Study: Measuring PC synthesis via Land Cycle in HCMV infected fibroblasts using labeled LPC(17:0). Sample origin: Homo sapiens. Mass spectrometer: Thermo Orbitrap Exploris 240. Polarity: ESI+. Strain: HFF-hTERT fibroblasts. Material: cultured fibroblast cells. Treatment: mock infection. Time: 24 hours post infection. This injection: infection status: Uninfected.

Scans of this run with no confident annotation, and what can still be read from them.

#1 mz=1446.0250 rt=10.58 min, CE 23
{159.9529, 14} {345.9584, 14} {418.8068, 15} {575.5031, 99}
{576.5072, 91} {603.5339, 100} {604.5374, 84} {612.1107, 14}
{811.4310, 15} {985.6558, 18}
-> Composition C79H148NO17P2+; not identified further. What was isolated is the M+1 isotope of that ion.

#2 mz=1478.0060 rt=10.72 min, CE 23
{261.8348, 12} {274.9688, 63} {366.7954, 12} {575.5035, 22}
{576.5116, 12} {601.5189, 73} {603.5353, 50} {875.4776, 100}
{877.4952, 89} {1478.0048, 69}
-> Best ion formula, uncertain: C81H148NaO17P2+. This ion alone may not settle the call. Much of the strong signal is not assigned to this ion.

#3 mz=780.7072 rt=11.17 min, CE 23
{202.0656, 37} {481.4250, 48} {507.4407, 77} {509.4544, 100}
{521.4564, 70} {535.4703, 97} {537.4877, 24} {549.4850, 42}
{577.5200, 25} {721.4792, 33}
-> Composition C48H94NO6+; not identified further. Class: Glycerolipids.
Peak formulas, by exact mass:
  481.4250 C30H57O4+
  507.4407 C32H59O4+
  521.4564 C33H61O4+
  535.4703 C34H63O4+
  537.4877 C34H65O4+
  577.5200 C37H69O4+

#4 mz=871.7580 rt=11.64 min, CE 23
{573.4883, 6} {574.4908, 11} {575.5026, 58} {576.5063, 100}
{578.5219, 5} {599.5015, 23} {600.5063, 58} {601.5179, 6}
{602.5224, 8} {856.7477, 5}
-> Composition C55H100NO6+; not identified further. What was isolated is the M+1 isotope of that ion.

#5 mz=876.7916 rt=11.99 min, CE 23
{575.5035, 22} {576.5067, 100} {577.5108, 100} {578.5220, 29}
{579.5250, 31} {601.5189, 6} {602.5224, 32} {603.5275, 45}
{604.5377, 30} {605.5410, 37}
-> Best ion formula, uncertain: C55H104NO6+. What was isolated is the M+2 isotope of that ion.

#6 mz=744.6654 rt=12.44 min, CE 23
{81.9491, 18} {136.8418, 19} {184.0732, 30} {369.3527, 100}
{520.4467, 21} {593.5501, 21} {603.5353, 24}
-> Best ion formula, uncertain: C51H86NO2+.

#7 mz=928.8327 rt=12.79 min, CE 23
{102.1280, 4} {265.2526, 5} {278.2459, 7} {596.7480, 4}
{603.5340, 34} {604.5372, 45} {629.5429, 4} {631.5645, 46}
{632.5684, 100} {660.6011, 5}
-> Composition C59H110NO6+; not identified further.

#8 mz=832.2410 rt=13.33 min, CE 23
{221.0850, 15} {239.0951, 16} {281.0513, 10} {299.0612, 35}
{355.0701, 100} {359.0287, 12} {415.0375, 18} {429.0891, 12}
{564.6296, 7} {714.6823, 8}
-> Likely siloxane background ion.

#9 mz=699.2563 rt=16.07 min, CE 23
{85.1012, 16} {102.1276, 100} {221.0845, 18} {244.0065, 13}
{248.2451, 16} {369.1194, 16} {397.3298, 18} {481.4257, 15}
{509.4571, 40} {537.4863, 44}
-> No confident match or formula. The spectrum may be mixed.

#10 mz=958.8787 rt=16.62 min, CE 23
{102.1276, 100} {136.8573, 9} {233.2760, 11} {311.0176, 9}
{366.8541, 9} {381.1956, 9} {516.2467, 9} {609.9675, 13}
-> Best ion formula, uncertain: C61H116NO6+.

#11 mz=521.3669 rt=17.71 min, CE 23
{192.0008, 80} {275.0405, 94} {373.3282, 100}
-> Best ion formula, uncertain: C30H50NO6+. What was isolated is the M+1 isotope of that ion.

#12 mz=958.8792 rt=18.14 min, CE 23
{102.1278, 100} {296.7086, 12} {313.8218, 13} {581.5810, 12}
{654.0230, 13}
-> Best ion formula, uncertain: C61H116NO6+. Class: Glycerolipids.

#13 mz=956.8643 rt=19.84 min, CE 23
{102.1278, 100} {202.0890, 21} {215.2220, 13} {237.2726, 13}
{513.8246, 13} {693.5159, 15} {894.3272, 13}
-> Best ion formula, uncertain: C61H114NO6+. Class: Glycerolipids.

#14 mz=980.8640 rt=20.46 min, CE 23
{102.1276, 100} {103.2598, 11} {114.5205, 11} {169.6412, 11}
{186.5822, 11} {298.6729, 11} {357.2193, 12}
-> Composition C63H114NO6+; not identified further. Class: Glycerolipids.

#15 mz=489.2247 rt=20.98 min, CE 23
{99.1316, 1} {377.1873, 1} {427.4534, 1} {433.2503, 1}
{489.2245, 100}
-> Best ion formula, uncertain: C28H34NaO6+.

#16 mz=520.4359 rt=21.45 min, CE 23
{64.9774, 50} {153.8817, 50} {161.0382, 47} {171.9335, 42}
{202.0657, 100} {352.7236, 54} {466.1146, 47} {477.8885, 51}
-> Best ion formula, uncertain: C32H58NO4+. Much of the strong signal is not assigned to this ion. The spectrum may be mixed.

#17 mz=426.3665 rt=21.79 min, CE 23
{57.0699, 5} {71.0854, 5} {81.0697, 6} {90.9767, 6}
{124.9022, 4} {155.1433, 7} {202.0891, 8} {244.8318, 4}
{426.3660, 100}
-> Composition C26H49O4+; not identified further. What was isolated is the M+1 isotope of that ion.

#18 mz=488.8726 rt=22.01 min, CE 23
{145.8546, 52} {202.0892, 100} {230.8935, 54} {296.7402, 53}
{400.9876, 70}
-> Likely inorganic or metal-containing ion. The spectrum may be mixed.

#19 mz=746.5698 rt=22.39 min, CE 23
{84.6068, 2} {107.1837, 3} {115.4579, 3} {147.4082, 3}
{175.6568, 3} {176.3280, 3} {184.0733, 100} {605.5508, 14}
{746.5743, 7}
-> Best ion formula, uncertain: C41H81NO8P+. Class: Glycerophospholipids.
Peak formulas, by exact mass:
  184.0733 C5H15NO4P+
  605.5508 C39H73O4+ loss of C2H8NO4P
  746.5743 C41H81NO8P+ (precursor)

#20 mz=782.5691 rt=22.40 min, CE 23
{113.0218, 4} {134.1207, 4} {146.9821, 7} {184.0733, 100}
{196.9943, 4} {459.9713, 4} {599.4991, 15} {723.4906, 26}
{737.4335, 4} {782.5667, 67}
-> Best ion formula, uncertain: C42H82NNaO8P+.
Peak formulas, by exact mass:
  113.0218 C3H6NaO3+
  146.9821 C2H5NaO4P+
  599.4991 C37H68NaO4+ loss of C5H14NO4P
  782.5667 C42H82NNaO8P+ (precursor)

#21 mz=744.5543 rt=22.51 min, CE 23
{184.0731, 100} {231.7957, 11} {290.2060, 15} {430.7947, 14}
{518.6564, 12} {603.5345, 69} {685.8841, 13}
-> Best ion formula, uncertain: C41H79NO8P+. Class: Glycerophospholipids.
Peak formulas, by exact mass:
  184.0731 C5H15NO4P+
  603.5345 C39H71O4+ loss of C2H8NO4P

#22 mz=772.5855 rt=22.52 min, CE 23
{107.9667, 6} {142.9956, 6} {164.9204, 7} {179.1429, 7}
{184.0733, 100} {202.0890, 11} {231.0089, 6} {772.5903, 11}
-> C43H83NO8P+; most likely C43H82NO8P as [M+H]+. No structure assigned. Class: Glycerophospholipids. The spectrum may be mixed.
Peak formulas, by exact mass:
  179.1429 C12H19O+
  184.0733 C5H15NO4P+
  772.5903 C43H83NO8P+ (precursor)

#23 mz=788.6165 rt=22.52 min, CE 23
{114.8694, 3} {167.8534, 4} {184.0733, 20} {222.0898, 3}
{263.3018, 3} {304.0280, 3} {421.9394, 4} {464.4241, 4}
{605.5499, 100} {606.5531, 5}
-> C44H87NO8P+; most likely C44H86NO8P as [M+H]+. No structure assigned. Class: Glycerophospholipids.
Peak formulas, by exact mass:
  184.0733 C5H15NO4P+
  605.5499 C39H73O4+ loss of C5H14NO4P

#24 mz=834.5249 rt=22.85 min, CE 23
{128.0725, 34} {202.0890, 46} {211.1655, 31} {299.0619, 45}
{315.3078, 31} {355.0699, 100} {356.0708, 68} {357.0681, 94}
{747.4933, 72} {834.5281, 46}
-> Tentatively the lipid PS 38:4 (C44H78NO10P, [M+Na]+). This ion alone may not settle the call.

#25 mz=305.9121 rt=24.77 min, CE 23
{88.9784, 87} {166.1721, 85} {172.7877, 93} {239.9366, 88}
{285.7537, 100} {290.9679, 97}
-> Likely inorganic or metal-containing ion.

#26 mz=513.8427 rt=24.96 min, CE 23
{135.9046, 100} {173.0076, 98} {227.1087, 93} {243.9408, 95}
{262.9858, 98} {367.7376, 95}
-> Likely inorganic or metal-containing ion.

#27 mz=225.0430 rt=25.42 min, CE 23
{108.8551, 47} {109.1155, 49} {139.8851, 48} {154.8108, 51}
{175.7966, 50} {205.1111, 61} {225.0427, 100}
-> Likely inorganic or metal-containing ion. The spectrum may be mixed.

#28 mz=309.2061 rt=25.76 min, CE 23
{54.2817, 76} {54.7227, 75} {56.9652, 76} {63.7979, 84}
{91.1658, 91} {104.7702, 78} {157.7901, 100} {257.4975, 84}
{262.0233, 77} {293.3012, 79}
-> Best ion formula, uncertain: C18H29O4+. Much of the strong signal is not assigned to this ion.

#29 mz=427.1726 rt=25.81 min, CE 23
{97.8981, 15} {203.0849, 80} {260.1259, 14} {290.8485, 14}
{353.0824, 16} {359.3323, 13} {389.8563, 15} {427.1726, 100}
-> Ranked ion formulas (unconfirmed): C17H32O10P+ (score 0.11, explains 40%).

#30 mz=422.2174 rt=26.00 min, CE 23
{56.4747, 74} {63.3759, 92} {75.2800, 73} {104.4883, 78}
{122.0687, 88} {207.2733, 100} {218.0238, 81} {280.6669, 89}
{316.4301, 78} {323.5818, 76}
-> Best ion formula, uncertain: C22H32NO7+. Much of the strong signal is not assigned to this ion.
